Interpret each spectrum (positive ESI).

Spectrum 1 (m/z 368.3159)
(97.0639 | 4) | (98.0596 | 3) | (119.0852 | 3) | (121.1021 | 3) | (123.0422 | 6) | (123.0794 | 4) | (135.1158 | 3) | (137.0563 | 3) | (183.0627 | 4) | (209.0770 | 3) | (237.1079 | 4) | (308.2954 | 100) "C20H38NO+ (C2H4O2 lost)" | (309.2978 | 20) | (326.3051 | 4)
Result: Likely formula C22H41NO3 ([M+H]+, ion C22H42NO3+). (p = 0.80). Eluted at 6.2 min.

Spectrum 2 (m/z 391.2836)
(109.0634 | 6) | (121.0293 | 6) | (122.0957 | 6) | (149.0231 | 100) "C8H5O3+" | (169.0835 | 8) | (177.0850 | 6) | (193.0828 | 8) | (205.0854 | 6) "C12H13O3+" | (237.1102 | 5) "C13H17O4+" | (333.2072 | 7) | (335.1901 | 6) | (389.2264 | 8) | (389.2697 | 10) | (389.3040 | 12)
Result: Likely formula C24H38O4 ([M+H]+, ion C24H39O4+). Likely class: Benzene and substituted derivatives. (p = 0.90). Eluted at 6.8 min.

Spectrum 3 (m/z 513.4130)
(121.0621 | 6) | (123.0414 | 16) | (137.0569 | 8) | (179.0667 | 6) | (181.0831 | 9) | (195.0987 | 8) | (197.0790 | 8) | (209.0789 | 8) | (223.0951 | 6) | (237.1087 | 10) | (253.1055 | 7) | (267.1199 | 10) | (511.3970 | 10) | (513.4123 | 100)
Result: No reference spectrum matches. Formula: undetermined. Eluted at 7.0 min.

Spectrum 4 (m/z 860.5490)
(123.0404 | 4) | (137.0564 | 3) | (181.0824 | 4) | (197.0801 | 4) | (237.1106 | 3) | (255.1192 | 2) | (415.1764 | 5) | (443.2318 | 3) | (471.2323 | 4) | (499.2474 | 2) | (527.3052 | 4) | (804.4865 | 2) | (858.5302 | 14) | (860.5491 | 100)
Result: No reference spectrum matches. Formula: undetermined. Neutral losses: C4H8 to 804.4865. Eluted at 7.0 min.

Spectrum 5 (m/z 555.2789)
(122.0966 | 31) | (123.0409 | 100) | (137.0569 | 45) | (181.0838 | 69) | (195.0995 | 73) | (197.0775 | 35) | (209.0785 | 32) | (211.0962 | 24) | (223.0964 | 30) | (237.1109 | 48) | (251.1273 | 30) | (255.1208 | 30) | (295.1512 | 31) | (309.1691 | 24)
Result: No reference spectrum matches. Formula: undetermined. By mass alone: 122.0966 C8H12N+. Eluted at 8.7 min.

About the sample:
Organism or sample type: Engyodontium album
Acquired on: impact HD
Preparation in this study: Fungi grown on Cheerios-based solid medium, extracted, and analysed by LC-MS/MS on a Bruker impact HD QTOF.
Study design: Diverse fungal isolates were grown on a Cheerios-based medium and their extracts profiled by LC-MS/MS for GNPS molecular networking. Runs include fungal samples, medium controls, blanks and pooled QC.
Material: fungal culture extract
Medium: Cheerios-based medium
Title: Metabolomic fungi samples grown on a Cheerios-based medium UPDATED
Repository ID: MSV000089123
